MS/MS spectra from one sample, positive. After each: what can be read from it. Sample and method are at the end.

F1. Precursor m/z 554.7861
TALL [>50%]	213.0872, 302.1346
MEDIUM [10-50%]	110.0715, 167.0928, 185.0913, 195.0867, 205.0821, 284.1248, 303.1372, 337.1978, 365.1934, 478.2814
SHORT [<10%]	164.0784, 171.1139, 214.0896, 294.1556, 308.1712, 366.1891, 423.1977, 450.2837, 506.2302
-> By mass alone: 167.0928 C7H11N4O+, 110.0715 C5H8N3+. Retention time: 3.0 min.

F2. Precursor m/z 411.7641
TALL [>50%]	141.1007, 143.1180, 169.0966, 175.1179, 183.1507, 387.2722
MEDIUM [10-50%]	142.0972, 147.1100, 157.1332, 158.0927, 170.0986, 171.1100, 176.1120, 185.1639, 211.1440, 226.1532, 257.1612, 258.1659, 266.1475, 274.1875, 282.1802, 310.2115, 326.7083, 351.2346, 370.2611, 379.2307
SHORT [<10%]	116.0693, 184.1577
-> By mass alone: 158.0927 C6H12N3O2+, 157.1332 C8H17N2O+, 143.1180 C7H15N2O+, 142.0972 C6H12N3O+. Retention time: 3.0 min.

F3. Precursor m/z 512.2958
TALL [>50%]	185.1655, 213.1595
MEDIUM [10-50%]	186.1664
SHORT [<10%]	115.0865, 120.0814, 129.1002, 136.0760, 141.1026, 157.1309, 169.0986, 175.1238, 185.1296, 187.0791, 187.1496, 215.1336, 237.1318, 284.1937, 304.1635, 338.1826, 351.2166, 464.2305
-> By mass alone: 141.1026 C7H13N2O+, 136.0760 C8H10NO+, 120.0814 C8H10N+. Retention time: 3.0 min.

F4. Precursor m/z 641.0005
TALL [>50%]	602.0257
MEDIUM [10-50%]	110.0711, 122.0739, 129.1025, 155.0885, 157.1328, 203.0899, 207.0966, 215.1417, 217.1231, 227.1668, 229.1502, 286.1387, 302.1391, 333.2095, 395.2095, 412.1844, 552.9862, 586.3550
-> By mass alone: 129.1025 C6H13N2O+, 110.0711 C5H8N3+. Retention time: 3.4 min.

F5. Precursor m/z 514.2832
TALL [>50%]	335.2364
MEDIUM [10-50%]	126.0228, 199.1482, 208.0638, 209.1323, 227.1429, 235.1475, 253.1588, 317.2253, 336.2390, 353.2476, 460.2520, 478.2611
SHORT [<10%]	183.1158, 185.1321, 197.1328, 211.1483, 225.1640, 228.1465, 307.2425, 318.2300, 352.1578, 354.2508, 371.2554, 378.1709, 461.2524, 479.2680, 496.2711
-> Neutral losses: 3 H2O to 460.2520. Peaks explained: 460.2520 C26H38NO4S+, 353.2476 C24H33O2+, 335.2364 C24H31O+, 317.2253 C24H29+, 253.1588 C18H21O+, 227.1429 C16H19O+. [M+H]+ of C26H43NO7S, probably 7-oxo-taurodeoxycholate, CC(CCC(=O)NCCS(=O)(=O)O)C1CCC2C3C(=O)CC4CC(O)CCC4(C)C3CC(O)C12C. Class: Steroids and steroid derivatives. Retention time: 3.9 min.
Structure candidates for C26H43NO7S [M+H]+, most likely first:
  7-oxo-taurodeoxycholate, CC(CCC(=O)NCCS(=O)(=O)O)C1CCC2C3C(=O)CC4CC(O)CCC4(C)C3CC(O)C12C: 0.70
  none of these: 0.30

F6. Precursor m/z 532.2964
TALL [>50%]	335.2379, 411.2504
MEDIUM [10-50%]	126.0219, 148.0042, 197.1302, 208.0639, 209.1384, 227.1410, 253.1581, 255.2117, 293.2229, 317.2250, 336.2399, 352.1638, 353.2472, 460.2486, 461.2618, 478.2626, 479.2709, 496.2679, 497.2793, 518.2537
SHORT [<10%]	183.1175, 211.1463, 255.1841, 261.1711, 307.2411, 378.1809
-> Assigned ions: 478.2626 C26H40NO5S+, 353.2472 C24H33O2+, 335.2379 C24H31O+, 253.1581 C18H21O+, 208.0639 C7H14NO4S+, 126.0219 C2H8NO3S+. Ion formula probably C26H46NO8S+. Retention time: 3.9 min.

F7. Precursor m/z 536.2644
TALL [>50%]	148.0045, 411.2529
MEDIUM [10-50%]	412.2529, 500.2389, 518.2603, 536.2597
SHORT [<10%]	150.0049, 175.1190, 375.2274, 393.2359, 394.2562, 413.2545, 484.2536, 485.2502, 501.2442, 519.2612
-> Ion C26H43NNaO7S+, likely [M+Na]+ of C26H43NO7S; structure open. Class: Steroids and steroid derivatives. A better scan would help confirm this. Retention time: 4.0 min.
Structure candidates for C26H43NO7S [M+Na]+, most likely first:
  7-oxo-taurodeoxycholate, CC(CCC(=O)NCCS(=O)(=O)O)C1CCC2C3C(=O)CC4CC(O)CCC4(C)C3CC(O)C12C: 0.23
  none of these: 0.77

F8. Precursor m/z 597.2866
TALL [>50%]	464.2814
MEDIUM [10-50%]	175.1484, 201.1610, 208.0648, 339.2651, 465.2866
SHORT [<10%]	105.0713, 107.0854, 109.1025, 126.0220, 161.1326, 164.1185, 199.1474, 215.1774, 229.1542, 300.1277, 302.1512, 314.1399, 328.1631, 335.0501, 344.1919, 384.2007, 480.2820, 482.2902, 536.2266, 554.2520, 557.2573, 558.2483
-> Fragments: 339.2651 C19H35N2O3+, 175.1484 C13H19+. Tentatively Taurochenodeoxycholic acid 3-sulfate, CC(CCC(=O)NCCS(=O)(=O)O)C1CCC2C3C(O)CC4CC(OS(=O)(=O)O)CCC4(C)C3CCC12C (C26H45NO9S2, [M+NH4]+). Retention time: 4.1 min.
Structure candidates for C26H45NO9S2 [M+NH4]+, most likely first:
  Taurochenodeoxycholic acid 3-sulfate, CC(CCC(=O)NCCS(=O)(=O)O)C1CCC2C3C(O)CC4CC(OS(=O)(=O)O)CCC4(C)C3CCC12C: 0.58
  taurodeoxycholic acid 3-sulfate, CC(CCC(=O)NCCS(=O)(=O)O)C1CCC2C3CCC4CC(OS(=O)(=O)O)CCC4(C)C3CC(O)C12C: 0.05
  Taurochenodeoxycholic acid 7-sulfate, CC(CCC(=O)NCCS(=O)(=O)O)C1CCC2C3C(OS(=O)(=O)O)CC4CC(O)CCC4(C)C3CCC12C: 0.03
  none of these: 0.34

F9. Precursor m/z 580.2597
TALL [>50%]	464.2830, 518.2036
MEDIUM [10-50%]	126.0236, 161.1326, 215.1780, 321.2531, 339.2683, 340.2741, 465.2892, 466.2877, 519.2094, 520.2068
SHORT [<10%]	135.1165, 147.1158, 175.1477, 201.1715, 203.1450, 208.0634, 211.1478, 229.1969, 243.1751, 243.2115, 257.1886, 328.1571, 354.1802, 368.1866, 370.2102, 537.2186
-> Ion formula probably C26H46NO9S2+. This ion alone may not settle the call. Retention time: 4.1 min.

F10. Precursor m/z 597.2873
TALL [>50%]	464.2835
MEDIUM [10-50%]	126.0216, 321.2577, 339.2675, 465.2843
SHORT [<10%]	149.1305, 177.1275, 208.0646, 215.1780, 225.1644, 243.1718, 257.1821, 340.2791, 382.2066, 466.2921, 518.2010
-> Fragment formulas: 339.2675 C24H35O+, 208.0646 C7H14NO4S+, 126.0216 C2H8NO3S+. Ion formula probably C26H49N2O9S2+. Retention time: 4.1 min.

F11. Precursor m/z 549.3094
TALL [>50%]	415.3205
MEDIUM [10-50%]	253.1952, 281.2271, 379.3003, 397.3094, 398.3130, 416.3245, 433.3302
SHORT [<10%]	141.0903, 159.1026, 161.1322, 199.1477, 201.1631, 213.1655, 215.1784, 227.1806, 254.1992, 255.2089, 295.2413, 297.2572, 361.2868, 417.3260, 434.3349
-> Composition C27H49O9S+; not identified further. A better scan would help confirm this. Retention time: 4.3 min.

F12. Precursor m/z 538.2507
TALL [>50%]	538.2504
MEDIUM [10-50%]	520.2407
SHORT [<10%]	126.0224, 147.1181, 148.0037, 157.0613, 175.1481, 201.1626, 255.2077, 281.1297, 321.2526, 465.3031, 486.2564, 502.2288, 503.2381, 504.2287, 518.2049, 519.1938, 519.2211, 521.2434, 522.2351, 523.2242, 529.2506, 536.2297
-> Neutral losses: H2O to 520.2407, 2 H2O to 502.2288. By mass alone: 157.0613 C6H9N2O3+. Retention time: 4.6 min.

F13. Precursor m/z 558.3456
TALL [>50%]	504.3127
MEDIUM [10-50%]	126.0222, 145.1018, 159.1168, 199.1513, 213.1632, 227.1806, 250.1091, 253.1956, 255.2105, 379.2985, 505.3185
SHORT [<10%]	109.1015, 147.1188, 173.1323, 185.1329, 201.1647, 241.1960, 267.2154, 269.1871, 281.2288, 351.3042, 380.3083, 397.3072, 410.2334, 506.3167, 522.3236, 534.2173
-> Peaks explained: 504.3127 C29H46NO4S+, 379.2985 C27H39O+, 145.1018 C11H13+. [M+H]+ of C29H51NO7S; a weak lead is CC(CCCC(C)C1CCC2C3C(O)CC4CC(O)CCC4(C)C3CC(O)C12C)C(=O)NCCS(=O)(=O)O or something close to it. Class: Steroids and steroid derivatives. Retention time: 4.8 min.
Structure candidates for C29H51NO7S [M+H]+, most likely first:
  CC(CCCC(C)C1CCC2C3C(O)CC4CC(O)CCC4(C)C3CC(O)C12C)C(=O)NCCS(=O)(=O)O: 0.27
  CC(CCCC(C)C1C(O)CC2C3C(O)CC4CC(O)CCC4(C)C3CCC21C)C(=O)NCCS(=O)(=O)O (in silico): 0.06
  CC(CCCC(C)C1CCC2C3C(O)CC4CC(O)CC(O)C4(C)C3CCC12C)C(=O)NCCS(=O)(=O)O: 0.05
  none of these: 0.62

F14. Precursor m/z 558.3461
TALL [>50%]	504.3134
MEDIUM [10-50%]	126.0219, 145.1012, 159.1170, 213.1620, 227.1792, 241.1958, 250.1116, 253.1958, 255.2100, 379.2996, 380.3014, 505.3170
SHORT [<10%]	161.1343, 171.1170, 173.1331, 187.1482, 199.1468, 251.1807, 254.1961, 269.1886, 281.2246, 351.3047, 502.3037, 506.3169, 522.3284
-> Neutral losses: 3 H2O to 504.3134. [M+H]+ of C29H51NO7S; a weak lead is CC(CCCC(C)C1CCC2C3C(O)CC4CC(O)CCC4(C)C3CC(O)C12C)C(=O)NCCS(=O)(=O)O or something close to it. Retention time: 4.8 min.
Structure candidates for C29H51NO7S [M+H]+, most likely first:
  CC(CCCC(C)C1CCC2C3C(O)CC4CC(O)CCC4(C)C3CC(O)C12C)C(=O)NCCS(=O)(=O)O: 0.27
  CC(CCCC(C)C1C(O)CC2C3C(O)CC4CC(O)CCC4(C)C3CCC21C)C(=O)NCCS(=O)(=O)O (in silico): 0.06
  CC(CCCC(C)C1CCC2C3C(O)CC4CC(O)CC(O)C4(C)C3CCC12C)C(=O)NCCS(=O)(=O)O: 0.05
  none of these: 0.62

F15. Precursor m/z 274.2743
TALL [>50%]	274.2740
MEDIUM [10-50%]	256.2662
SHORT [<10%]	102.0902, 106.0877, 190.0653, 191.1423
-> Composition C16H36NO2+; not identified further. Retention time: 4.8 min.

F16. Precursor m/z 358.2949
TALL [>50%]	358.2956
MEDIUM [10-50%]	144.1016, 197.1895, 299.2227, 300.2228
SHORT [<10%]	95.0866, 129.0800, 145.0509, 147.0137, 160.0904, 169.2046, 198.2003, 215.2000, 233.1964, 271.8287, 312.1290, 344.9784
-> Neutral losses: C3H9N to 299.2227. Candidate ion formulas, none certain: C20H40NO4+ 0.88. Under C20H40NO4+: peaks explained: 299.2227 C17H31O4+, 144.1016 C7H14NO2+. Retention time: 5.2 min.

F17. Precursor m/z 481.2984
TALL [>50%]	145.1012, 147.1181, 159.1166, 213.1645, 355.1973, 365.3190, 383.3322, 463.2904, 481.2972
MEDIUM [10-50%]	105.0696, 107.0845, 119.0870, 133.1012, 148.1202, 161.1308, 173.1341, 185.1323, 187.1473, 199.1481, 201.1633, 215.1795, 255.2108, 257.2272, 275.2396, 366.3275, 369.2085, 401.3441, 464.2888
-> Main product ions: 383.3322 C27H43O+, 213.1645 C16H21+, 159.1166 C12H15+, 145.1012 C11H13+. Ion C27H45O5S+, likely [M+H-2H2O]+ of C27H48O7S; structure open. Retention time: 5.2 min.

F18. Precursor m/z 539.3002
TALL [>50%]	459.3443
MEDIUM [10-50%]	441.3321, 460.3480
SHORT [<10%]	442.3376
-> Neutral losses: SO3 to 459.3443. Ion C27H48NaO7S+, likely [M+Na]+ of C27H48O7S; structure open. Class: Steroids and steroid derivatives. Retention time: 5.2 min.

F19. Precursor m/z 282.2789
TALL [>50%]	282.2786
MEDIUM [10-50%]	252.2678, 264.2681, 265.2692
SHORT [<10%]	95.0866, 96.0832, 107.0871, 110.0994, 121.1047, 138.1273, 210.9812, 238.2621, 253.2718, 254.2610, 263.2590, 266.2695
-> Neutral losses: H2O to 264.2681, CH2O to 252.2678. Composition C18H36NO+; not identified further. A better scan would help confirm this. Retention time: 5.4 min.

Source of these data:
Source given for the study: Chordata
MS platform: maXis
Run details: material: feces (bile acid extract); extract: methanol (100%); health: no disease reported; method: C18 reverse phase, ESI positive, maXis Impact HD; animal group: mammal
Study: TEST Bile Acids
